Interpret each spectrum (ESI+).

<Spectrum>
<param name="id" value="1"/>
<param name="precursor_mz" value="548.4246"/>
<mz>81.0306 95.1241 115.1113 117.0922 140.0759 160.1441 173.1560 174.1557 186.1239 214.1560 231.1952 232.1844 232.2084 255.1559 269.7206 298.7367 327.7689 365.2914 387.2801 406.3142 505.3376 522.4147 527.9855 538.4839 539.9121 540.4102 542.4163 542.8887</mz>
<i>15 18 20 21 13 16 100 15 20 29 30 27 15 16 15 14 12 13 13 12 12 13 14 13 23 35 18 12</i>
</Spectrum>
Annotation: Low-mass fragments fit 160.1441 C7H18N3O+, 117.0922 C6H13O2+. Eluted at 8.7 min.

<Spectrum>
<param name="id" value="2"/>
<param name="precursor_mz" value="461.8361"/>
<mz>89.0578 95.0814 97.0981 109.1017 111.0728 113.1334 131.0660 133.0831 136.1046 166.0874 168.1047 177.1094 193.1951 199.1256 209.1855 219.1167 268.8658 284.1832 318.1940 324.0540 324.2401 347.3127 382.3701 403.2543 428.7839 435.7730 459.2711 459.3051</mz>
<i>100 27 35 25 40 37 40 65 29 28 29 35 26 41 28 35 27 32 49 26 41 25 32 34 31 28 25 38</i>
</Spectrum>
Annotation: Low-mass fragments fit 113.1334 C8H17+, 109.1017 C8H13+. Eluted at 7.1 min.

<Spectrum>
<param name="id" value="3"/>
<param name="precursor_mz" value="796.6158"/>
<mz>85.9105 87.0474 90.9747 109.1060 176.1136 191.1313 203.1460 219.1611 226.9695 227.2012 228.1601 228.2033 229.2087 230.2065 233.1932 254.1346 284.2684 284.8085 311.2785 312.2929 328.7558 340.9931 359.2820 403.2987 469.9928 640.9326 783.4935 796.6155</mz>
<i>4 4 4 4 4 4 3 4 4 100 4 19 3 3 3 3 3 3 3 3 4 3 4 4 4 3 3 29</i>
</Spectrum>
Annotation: Tentative composition C42H86NO12+. This spectrum alone may not be enough to confirm it. Confidence 0.66. Eluted at 9.4 min.
Possible structures for C42H82O12 [M+NH4]+ (probability): CCCCCCCCCCCC(=O)OCCOCCOCCOCCOCCOCCOCCOCCOCCOC(=O)CCCCCCCCCCC: 41%; none of these: 59%
Assigned peaks: 796.6155 precursor; 227.2012 C14H27O2+

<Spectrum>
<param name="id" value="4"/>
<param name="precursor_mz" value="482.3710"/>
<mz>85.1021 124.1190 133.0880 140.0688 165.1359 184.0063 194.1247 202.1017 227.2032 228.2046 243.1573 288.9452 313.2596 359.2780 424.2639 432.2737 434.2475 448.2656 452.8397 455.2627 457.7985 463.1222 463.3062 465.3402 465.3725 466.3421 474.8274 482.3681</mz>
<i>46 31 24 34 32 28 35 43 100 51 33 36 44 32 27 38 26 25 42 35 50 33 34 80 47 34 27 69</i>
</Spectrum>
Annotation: Tentative composition C24H52NO8+. This scan alone may not settle the call. Some main peaks are unassigned, so the spectrum may be mixed. Eluted at 6.5 min.

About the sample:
Organism or sample type: Homo sapiens
Mass spectrometer: maXis
Method: C18 positive ESI, maXis Q-TOF
Treatment: personal products before study
Clinical group: healthy
Material: skin swab, Arm
Time: week 0.5
Dataset: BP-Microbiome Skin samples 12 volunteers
